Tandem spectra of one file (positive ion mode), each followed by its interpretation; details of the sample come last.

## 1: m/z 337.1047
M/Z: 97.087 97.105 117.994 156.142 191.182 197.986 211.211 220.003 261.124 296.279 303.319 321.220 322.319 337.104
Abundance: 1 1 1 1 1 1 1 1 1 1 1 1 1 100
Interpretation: Ion formula probably C18H18NaO5+. Another ion of the same compound would help confirm this. RT 524 s.

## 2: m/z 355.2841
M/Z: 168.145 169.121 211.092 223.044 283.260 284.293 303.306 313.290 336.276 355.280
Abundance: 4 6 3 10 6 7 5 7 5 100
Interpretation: Ion formula probably C21H39O4+. A better scan would help confirm this. RT 524 s.

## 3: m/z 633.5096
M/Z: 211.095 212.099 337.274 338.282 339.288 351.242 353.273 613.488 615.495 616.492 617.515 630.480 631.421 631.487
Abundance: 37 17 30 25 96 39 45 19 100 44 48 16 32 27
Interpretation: Ion formula probably C39H69O6+. A better scan would help confirm this. RT 526 s.

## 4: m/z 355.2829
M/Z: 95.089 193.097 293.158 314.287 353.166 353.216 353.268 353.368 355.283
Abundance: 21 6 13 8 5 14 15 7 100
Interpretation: Ion formula probably C21H39O4+. A better scan would help confirm this. RT 526 s.

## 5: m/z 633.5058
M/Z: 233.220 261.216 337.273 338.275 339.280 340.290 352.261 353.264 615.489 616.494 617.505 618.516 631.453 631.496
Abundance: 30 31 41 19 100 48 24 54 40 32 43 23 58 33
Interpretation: Ion formula probably C39H69O6+. A better scan would help confirm this. Some main peaks are unassigned, so the spectrum may be mixed. RT 527 s.

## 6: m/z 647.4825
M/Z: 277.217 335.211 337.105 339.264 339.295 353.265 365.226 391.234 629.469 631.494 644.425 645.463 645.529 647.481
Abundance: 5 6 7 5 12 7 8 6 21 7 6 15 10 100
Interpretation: Tentative formulas, best first: C34H67N2O9+ (86% of fragment height). Neutral losses: H2O to 629.469. RT 528 s.

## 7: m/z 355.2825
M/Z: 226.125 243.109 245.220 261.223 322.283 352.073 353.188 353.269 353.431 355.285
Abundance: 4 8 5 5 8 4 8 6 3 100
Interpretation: Ion formula probably C21H39O4+. A better scan would help confirm this. RT 529 s.

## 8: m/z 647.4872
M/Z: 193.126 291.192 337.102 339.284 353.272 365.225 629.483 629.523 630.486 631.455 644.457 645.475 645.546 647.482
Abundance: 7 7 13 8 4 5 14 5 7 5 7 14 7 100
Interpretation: Neutral losses: H2O to 629.483. RT 530 s.

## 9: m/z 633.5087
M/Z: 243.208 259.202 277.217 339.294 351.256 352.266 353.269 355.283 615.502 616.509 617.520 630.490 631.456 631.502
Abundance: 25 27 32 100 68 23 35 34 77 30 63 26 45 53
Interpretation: Ion formula probably C39H69O6+. A better scan would help confirm this. RT 531 s.

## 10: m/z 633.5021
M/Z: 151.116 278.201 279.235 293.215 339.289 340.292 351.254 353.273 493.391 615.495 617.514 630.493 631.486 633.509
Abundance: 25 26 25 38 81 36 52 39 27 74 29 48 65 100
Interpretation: Neutral losses: H2O to 615.495. RT 537 s.

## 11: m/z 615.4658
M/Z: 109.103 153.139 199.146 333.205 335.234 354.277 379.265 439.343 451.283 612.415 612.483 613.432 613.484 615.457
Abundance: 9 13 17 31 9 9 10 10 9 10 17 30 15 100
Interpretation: Fragments with one fitting formula: 109.103 C8H13+. RT 537 s.

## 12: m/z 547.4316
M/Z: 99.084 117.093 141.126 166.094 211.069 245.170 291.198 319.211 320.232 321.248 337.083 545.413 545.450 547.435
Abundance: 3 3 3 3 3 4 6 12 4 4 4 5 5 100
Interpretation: Ion formula probably C32H60NaO5+. Another ion of the same compound would help confirm this. RT 545 s.

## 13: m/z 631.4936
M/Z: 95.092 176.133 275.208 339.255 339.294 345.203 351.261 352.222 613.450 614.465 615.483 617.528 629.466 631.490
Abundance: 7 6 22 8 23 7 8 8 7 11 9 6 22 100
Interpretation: Neutral losses: NH3 to 614.465. RT 545 s.

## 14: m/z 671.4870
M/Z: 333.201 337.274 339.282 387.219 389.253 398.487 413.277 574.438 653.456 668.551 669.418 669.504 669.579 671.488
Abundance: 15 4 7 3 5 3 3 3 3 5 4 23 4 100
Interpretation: Unassigned. RT 546 s.

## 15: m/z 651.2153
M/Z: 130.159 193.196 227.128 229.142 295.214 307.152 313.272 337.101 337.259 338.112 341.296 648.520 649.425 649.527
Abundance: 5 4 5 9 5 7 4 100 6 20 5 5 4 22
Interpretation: The ion is C36H36NaO10+. A better scan would help confirm this. RT 555 s.
Peak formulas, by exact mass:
- 193.196 C14H25+
- 227.128 C12H19O4+

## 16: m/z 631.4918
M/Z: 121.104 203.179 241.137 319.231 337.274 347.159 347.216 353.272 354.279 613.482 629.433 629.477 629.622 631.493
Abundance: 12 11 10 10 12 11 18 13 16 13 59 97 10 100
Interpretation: Neutral losses: H2O to 613.482. RT 558 s.

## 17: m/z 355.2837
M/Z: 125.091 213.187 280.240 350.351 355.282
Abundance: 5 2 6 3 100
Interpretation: Ion formula probably C21H39O4+. A better scan would help confirm this. RT 558 s.

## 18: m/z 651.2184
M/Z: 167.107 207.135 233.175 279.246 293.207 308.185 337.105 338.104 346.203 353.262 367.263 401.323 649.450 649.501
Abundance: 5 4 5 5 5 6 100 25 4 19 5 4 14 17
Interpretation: Ion formula probably C36H36NaO10+. RT 561 s.
Peak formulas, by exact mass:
- 167.107 C10H15O2+
- 207.135 C11H20NaO2+
- 233.175 C12H25O4+

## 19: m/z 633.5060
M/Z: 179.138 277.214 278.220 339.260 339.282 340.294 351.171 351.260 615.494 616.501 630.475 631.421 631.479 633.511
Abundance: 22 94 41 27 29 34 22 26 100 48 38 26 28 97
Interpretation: [M+H]+ of C34H68N2O8; a weak lead is rhizochalin, CC(N)C(O)CCCCCCCC(=O)CCCCCCCCCCCCCCC(OC1OC(CO)C(O)C(O)C1O)C(C)N or something close to it. RT 566 s.
Structure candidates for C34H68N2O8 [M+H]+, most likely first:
- rhizochalin, CC(N)C(O)CCCCCCCC(=O)CCCCCCCCCCCCCCC(OC1OC(CO)C(O)C(O)C1O)C(C)N: 51%
- other: 49%
Peak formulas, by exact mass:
- 179.138 C7H19N2O3+
- 339.282 C23H35N2+
- 615.494 C34H67N2O7+ loss of H2O
- 633.511 C34H69N2O8+ precursor

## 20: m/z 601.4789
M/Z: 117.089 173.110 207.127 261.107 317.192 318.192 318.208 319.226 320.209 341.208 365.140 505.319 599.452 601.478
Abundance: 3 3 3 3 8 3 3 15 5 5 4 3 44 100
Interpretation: Ion formula probably C36H66NaO5+. Another ion of the same compound would help confirm this. RT 568 s.

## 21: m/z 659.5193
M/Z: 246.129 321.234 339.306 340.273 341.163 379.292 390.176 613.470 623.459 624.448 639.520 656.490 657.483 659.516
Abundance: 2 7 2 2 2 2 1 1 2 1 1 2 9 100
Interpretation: Ion formula probably C39H72NaO6+. A better scan would help confirm this. RT 572 s.

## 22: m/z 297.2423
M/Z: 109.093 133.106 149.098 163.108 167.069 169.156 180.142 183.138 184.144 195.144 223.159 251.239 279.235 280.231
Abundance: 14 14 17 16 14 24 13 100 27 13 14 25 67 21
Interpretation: Ion formula probably C18H33O3+. RT 573 s.

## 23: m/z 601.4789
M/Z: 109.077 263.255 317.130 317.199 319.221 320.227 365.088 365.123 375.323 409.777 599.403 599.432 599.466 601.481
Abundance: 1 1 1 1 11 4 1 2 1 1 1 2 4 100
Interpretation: Ion formula probably C36H66NaO5+. Another ion of the same compound would help confirm this. RT 575 s.

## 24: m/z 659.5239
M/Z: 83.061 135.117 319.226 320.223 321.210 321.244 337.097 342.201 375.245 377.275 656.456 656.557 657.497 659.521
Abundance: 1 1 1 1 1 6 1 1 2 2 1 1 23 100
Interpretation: Ion formula probably C39H72NaO6+. A better scan would help confirm this. RT 575 s.

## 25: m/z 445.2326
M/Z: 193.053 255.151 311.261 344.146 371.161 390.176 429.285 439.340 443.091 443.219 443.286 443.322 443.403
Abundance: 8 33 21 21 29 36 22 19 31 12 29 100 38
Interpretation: Ion formula probably C20H39NaO7P+. A better scan would help confirm this. RT 576 s.

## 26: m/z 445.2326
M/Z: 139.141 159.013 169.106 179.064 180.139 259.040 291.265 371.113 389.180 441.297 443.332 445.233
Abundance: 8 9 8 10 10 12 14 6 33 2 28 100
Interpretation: Ion formula probably C20H39NaO7P+. A better scan would help confirm this. RT 577 s.

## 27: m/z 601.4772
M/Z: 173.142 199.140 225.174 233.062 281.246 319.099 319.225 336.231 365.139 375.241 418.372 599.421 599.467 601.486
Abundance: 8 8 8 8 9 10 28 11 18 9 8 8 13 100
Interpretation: Ion formula probably C36H66NaO5+. Another ion of the same compound would help confirm this. RT 581 s.

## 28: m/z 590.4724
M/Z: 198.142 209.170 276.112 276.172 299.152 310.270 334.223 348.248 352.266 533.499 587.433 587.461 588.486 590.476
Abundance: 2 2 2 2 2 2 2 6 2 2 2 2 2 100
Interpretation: Ion formula probably C34H65NNaO5+. Another ion of the same compound would help confirm this. RT 582 s.

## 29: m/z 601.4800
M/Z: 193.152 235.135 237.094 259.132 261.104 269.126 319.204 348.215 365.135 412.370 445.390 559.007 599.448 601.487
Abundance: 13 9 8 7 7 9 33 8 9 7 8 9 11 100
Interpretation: Ion formula probably C36H66NaO5+. Another ion of the same compound would help confirm this. RT 583 s.

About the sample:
Organism or sample type: Homo sapiens
Instrument: maXis
Extract: 80% methanol
Clinical group: deceased
Method: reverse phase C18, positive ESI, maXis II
Material: skin swab
Treatment: decomposition of donor body outdoors
Data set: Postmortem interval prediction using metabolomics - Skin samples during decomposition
